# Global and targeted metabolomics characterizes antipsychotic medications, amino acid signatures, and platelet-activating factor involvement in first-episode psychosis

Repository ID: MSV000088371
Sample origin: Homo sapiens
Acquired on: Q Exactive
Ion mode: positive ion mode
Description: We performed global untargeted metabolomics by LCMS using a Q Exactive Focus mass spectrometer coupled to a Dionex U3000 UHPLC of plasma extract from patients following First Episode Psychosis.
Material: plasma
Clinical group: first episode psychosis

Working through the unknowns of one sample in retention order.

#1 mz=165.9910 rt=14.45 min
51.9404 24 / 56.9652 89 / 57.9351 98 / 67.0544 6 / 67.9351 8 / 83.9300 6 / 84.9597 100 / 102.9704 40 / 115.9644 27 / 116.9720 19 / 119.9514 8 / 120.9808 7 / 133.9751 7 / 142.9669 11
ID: Reads as inorganic or metal-containing ion. Estimated probability 0.80.

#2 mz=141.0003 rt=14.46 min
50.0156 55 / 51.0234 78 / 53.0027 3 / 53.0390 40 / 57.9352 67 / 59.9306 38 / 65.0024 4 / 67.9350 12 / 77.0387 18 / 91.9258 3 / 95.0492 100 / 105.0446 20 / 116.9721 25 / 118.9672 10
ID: Ion formula C6H5O2S+; adduct and structure open. Much of the strong signal is not assigned to this ion.

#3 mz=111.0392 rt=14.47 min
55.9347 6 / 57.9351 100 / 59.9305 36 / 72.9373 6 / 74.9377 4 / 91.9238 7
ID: Reads as inorganic or metal-containing ion. Estimated probability 0.80.

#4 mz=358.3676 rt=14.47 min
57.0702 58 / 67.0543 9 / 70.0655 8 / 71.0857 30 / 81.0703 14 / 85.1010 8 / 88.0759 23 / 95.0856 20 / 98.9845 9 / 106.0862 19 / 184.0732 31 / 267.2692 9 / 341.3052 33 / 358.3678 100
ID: Fragments with one fitting formula: 106.0862 C4H12NO2+, 95.0856 C7H11+, 88.0759 C4H10NO+, 85.1010 C6H13+, 81.0703 C6H9+, 71.0857 C5H11+, 70.0655 C4H8N+, 67.0543 C5H7+, 57.0702 C4H9+. Formula: undetermined. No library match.

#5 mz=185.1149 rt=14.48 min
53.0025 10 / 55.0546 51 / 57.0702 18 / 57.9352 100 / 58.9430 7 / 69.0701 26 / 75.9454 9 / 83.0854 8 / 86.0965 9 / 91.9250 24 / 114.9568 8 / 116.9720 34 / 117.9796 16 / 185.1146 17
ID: Fragments with one fitting formula: 57.0702 C4H9+. Formula: undetermined. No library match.

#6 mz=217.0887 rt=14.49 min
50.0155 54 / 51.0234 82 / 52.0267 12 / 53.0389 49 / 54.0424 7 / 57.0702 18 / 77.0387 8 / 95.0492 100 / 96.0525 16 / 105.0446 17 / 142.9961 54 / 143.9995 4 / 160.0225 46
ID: Fragments with one fitting formula: 95.0492 C6H7O+, 57.0702 C4H9+, 53.0389 C4H5+, 51.0234 C4H3+. Formula: undetermined. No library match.

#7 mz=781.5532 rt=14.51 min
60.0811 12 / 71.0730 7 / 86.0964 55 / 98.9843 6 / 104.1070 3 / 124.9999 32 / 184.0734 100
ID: Fragments with one fitting formula: 86.0964 C5H12N+, 60.0811 C3H10N+. Formula: undetermined. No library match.

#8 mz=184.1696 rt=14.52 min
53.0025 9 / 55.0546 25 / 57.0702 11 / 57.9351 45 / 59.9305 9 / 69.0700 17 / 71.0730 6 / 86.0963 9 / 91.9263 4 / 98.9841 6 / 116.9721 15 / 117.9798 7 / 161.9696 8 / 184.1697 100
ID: Best ion formula, uncertain: C11H22NO+.

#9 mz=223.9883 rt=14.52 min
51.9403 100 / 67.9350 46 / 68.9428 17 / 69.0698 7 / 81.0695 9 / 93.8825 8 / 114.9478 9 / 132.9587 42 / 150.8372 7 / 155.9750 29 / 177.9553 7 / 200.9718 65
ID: Reads as inorganic or metal-containing ion. Estimated probability 0.80.

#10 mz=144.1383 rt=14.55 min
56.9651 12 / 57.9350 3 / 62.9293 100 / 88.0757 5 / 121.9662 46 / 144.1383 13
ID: Best ion formula, uncertain: C8H18NO+. The call may need more than this one scan. Much of the strong signal is not assigned to this ion.

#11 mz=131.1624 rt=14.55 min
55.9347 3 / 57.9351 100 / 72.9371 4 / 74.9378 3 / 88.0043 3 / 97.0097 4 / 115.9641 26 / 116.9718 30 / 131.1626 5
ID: Reads as inorganic or metal-containing ion. Estimated probability 0.80.

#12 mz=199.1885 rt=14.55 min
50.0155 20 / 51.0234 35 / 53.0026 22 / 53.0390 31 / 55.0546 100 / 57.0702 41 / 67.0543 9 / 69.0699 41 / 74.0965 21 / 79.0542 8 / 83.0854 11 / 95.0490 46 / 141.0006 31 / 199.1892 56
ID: C12H24NO+; most likely C12H23NO as [M+H]+. No structure assigned. What was isolated is the M+1 isotope of that ion. Estimated probability 0.92.

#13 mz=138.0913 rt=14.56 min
50.0155 6 / 53.0025 14 (C3HO+ loss of C5H11N) / 56.9651 88 / 57.9351 64 / 62.0153 7 / 65.0388 52 (C5H5+ loss of C3H7NO) / 80.0496 35 (C5H6N+ loss of C3H6O) / 81.0700 8 (C6H9+ loss of C2H3NO) / 92.0495 13 (C6H6N+ loss of C2H6O) / 109.0523 100 (C6H7NO+•) / 110.0604 84 (C6H8NO+ loss of C2H4) / 111.0441 6 / 116.9719 20 / 138.0915 42 (C8H12NO+ precursor)
ID: Tentatively p-phenetidine, CCOc1ccc(N)cc1 (C8H11NO, [M+H]+). Estimated probability 0.61.
Ranked candidates for C8H11NO [M+H]+: p-phenetidine, CCOc1ccc(N)cc1 (0.61) | o-phenetidine, CCOc1ccccc1N (0.05) | other (0.34)

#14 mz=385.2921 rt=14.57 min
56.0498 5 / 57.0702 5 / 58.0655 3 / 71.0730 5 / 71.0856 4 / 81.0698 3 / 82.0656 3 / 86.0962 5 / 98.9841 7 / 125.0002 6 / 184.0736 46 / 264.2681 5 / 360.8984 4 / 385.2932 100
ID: Fragments with one fitting formula: 86.0962 C5H12N+, 82.0656 C5H8N+, 81.0698 C6H9+, 71.0856 C5H11+, 58.0655 C3H8N+, 57.0702 C4H9+, 56.0498 C3H6N+. Formula: undetermined. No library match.

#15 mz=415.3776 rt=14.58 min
55.0546 32 (C4H7+) / 57.0702 100 (C4H9+) / 67.0544 34 (C5H7+) / 69.0700 16 (C5H9+) / 71.0857 66 (C5H11+) / 81.0699 28 (C6H9+) / 83.0855 12 (C6H11+) / 85.1012 28 (C6H13+) / 91.9240 26 / 95.0855 44 (C7H11+) / 97.1012 13 (C7H13+) / 109.1011 15 (C8H13+) / 323.3295 14 / 397.3696 53 (C25H49O3+ loss of H2O)
ID: Probably MG 22:0, C25H50O4, as [M+H]+. Estimated probability 0.85.

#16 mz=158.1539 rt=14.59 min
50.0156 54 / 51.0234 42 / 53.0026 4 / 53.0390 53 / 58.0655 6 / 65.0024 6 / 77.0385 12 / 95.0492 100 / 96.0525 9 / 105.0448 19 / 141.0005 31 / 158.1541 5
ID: Best ion formula, uncertain: C9H20NO+. The call may need more than this one scan.

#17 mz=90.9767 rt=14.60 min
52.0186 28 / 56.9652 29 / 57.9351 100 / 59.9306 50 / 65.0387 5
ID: Reads as inorganic or metal-containing ion. Estimated probability 0.80.

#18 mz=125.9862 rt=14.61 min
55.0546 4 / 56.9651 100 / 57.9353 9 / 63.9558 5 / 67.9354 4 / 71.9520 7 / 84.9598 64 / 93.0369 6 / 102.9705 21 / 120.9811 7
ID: Reads as inorganic or metal-containing ion. Estimated probability 0.80.

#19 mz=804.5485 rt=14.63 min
57.0701 8 (C4H9+) / 67.0544 16 (C5H7+) / 71.0731 23 / 86.0965 100 (C5H12N+) / 91.0542 9 (C7H7+) / 91.9241 10 / 93.0700 7 (C7H9+) / 95.0856 8 (C7H11+) / 125.0002 9 / 146.9818 9 (C2H5NaO4P+) / 184.0736 50 / 621.4835 9 / 745.4775 8 (C41H71NaO8P+ loss of C3H9N) / 804.5463 38 (C44H80NNaO8P+ precursor)
ID: A weak lead: PC 36:4, C44H80NO8P, [M+Na]+. The call may need more than this one scan. Estimated probability 0.58.

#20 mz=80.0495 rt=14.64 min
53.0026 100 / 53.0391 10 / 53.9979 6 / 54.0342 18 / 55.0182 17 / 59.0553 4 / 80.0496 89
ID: Ion formula C5H6N+; adduct and structure open. A better scan would help confirm this. Much of the strong signal is not assigned to this ion.

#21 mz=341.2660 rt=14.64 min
55.0546 17 (C4H7+) / 57.0702 35 (C4H9+) / 69.0700 8 (C5H9+) / 71.0857 16 (C5H11+) / 81.0698 5 (C6H9+) / 83.0856 5 (C6H11+) / 85.1010 4 (C6H13+) / 97.1013 5 (C7H13+) / 184.0735 5 / 271.2461 4 / 278.7489 4 / 299.2935 31 / 300.2966 14 / 341.2668 100 (C18H38NaO4+ precursor)
ID: Likely Triethylene Glycol Monododecyl Ether, CCCCCCCCCCCCOCCOCCOCCO or a close isomer (C18H38O4, [M+Na]+). Class: Organooxygen compounds. This ion alone may not settle the call. Estimated probability 0.72.

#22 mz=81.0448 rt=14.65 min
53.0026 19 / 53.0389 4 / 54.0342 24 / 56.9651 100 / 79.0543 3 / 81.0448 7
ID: Best ion formula, uncertain: C4H5N2+. Much of the strong signal is not assigned to this ion.

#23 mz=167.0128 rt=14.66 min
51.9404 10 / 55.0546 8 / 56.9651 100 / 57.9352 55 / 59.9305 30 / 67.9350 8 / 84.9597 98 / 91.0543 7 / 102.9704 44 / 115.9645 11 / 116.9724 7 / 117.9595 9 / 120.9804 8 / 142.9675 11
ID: Reads as inorganic or metal-containing ion. Estimated probability 0.80.

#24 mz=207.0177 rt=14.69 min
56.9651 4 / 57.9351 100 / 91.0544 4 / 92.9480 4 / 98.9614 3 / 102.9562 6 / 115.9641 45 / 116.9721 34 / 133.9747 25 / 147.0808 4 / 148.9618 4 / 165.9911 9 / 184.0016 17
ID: Reads as inorganic or metal-containing ion. Estimated probability 0.80.

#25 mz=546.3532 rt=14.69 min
60.0811 20 (C3H10N+) / 71.0730 15 / 86.0965 32 (C5H12N+) / 104.1071 100 (C5H14NO+) / 107.0493 6 (C7H7O+) / 146.9818 18 (C2H5NaO4P+) / 184.0737 6 / 258.7968 4 / 267.1219 4 / 323.1862 5 / 359.2845 5 / 487.2781 19 (C23H45NaO7P+ loss of C3H9N) / 537.7579 5 / 546.3557 29 (C26H54NNaO7P+ precursor)
ID: C26H54NNaO7P+; most likely C26H54NO7P as [M+Na]+. No structure assigned. Class: Glycerophospholipids. Estimated probability 0.97.

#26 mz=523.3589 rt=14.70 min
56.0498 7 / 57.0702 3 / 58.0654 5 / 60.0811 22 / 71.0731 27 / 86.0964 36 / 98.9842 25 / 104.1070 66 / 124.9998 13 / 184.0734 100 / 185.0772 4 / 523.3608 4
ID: Ion formula C26H53NO7P+; adduct and structure open. Class: Glycerophospholipids. What was isolated is the M+1 isotope of that ion. Estimated probability 0.94.

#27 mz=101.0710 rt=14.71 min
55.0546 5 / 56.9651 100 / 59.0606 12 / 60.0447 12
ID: Ion formula C4H9N2O+; adduct and structure open. Much of the strong signal is not assigned to this ion.

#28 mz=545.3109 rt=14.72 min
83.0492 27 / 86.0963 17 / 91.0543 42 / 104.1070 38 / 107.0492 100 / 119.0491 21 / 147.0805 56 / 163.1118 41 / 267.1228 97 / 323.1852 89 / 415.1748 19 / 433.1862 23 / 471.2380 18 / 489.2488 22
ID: Precursor loses C4H8 to 489.2488. Fragments with one fitting formula: 163.1118 C11H15O+, 107.0492 C7H7O+, 104.1070 C5H14NO+, 91.0543 C7H7+, 86.0963 C5H12N+, 83.0492 C5H7O+. Commonly read as 104.1070 (choline), 91.0543 (benzyl or tropylium), though other structures fit. Formula: undetermined. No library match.

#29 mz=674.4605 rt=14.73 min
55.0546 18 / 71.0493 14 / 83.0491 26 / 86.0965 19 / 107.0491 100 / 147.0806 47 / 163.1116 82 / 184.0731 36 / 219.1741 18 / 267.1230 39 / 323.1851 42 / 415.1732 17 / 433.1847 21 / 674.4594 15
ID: Fragments with one fitting formula: 163.1116 C11H15O+, 107.0491 C7H7O+, 86.0965 C5H12N+, 83.0491 C5H7O+, 71.0493 C4H7O+, 55.0546 C4H7+. Formula: undetermined. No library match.
